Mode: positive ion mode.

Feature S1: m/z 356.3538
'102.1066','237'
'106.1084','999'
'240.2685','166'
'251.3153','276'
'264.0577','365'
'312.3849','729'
Ion formula C22H46NO2+; adduct and structure open. Much of the strong signal is not assigned to this ion. Retention 27.3 min.

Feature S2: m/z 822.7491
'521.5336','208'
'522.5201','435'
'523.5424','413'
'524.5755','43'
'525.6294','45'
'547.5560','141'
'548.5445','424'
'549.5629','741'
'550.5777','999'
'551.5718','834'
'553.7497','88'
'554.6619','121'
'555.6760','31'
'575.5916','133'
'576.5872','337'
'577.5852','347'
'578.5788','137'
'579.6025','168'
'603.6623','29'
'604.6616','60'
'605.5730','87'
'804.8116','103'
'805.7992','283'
Tentative composition C51H98NO6+. What was isolated is the M+2 isotope of that ion. Retention 27.3 min.

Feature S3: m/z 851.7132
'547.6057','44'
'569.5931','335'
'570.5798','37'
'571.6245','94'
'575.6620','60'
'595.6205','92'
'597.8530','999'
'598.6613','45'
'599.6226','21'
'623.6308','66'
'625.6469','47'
Ion formula C53H96NaO6+; adduct and structure open. This scan alone may not settle the call. Much of the strong signal is not assigned to this ion. Retention 27.4 min.

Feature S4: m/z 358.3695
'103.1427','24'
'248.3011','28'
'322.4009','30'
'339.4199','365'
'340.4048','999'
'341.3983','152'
Ion formula C22H48NO2+; adduct and structure open. Much of the strong signal is not assigned to this ion. Retention 27.4 min.

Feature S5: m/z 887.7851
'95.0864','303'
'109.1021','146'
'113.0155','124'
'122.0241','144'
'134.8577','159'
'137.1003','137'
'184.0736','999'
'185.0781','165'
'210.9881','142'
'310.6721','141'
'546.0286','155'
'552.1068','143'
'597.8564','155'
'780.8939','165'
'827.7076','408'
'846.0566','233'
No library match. Formula: undetermined. Low-mass fragments fit 109.1021 C8H13+, 95.0864 C7H11+. Retention 27.4 min.

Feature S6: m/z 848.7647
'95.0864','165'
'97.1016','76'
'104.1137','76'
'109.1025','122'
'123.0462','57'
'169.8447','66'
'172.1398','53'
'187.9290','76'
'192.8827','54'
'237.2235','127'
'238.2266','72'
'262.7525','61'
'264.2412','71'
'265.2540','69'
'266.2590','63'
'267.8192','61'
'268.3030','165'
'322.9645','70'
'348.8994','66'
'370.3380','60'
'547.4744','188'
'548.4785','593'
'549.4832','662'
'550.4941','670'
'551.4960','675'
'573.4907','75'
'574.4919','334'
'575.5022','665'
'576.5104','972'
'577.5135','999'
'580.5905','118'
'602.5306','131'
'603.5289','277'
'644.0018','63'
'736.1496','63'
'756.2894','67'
Tentative composition C53H100NO6+. What was isolated is the M+2 isotope of that ion. Retention 27.4 min.

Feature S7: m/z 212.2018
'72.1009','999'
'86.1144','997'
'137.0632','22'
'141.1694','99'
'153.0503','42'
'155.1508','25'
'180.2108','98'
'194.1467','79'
Tentative composition C13H26NO+. This scan alone may not settle the call. Much of the strong signal is not assigned to this ion. Retention 27.4 min.

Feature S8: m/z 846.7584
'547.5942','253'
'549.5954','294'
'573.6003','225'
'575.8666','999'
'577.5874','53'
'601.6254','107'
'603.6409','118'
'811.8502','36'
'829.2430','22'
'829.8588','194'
Tentative composition C53H100NO6+. Much of the strong signal is not assigned to this ion. Retention 27.4 min.

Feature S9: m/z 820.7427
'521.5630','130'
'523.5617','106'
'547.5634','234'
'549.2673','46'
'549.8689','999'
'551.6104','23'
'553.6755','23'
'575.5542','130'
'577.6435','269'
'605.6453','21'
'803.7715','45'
Ion formula C51H98NO6+; adduct and structure open. This scan alone may not settle the call. Much of the strong signal is not assigned to this ion. Retention 27.4 min.

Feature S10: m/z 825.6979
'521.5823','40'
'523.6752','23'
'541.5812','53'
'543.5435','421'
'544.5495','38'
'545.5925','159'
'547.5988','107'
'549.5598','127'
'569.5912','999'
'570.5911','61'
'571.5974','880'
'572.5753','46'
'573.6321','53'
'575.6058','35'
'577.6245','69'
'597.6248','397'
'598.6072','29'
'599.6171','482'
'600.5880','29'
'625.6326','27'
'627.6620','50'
Ion formula C51H94NaO6+; adduct and structure open. This scan alone may not settle the call. Retention 27.5 min.

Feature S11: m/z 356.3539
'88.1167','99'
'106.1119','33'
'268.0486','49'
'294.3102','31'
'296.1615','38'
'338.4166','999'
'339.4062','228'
Ion formula C22H46NO2+; adduct and structure open. Much of the strong signal is not assigned to this ion. Retention 27.5 min.

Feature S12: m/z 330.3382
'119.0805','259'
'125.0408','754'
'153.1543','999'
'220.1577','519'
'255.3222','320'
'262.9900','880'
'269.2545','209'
Tentative composition C20H44NO2+. Much of the strong signal is not assigned to this ion. Retention 27.5 min.

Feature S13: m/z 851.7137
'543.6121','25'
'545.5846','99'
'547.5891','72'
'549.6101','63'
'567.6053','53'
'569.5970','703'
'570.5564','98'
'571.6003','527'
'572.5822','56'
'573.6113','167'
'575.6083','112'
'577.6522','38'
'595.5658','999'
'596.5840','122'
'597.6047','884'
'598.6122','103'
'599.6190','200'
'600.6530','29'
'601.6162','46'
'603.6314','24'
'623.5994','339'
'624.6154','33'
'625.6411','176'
Ion formula C53H96NaO6+; adduct and structure open. This scan alone may not settle the call. Retention 27.5 min.

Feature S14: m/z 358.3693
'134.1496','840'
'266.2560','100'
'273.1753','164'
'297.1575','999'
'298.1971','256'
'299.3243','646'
Tentative composition C22H48NO2+. Much of the strong signal is not assigned to this ion. Retention 27.5 min.

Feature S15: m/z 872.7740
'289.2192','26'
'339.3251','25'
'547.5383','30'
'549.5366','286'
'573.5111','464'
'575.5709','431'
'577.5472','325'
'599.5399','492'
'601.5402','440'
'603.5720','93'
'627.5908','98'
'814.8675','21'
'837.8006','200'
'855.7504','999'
Ion formula C55H102NO6+; adduct and structure open. Retention 27.5 min.

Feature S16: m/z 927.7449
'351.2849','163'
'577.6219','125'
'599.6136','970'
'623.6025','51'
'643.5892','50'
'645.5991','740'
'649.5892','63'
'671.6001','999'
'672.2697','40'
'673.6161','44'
Tentative composition C59H100NaO6+. Retention 27.5 min.
Peak formulas, by exact mass: 643.5892 C39H79O6+ | 673.6161 C44H81O4+

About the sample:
Source: Homo sapiens
MS platform: LTQ Orbitrap Velos
Material: cells
Treatment: viral protein NSP13 plasmid
Strain: HEK293T
Time: 48 h
Dataset: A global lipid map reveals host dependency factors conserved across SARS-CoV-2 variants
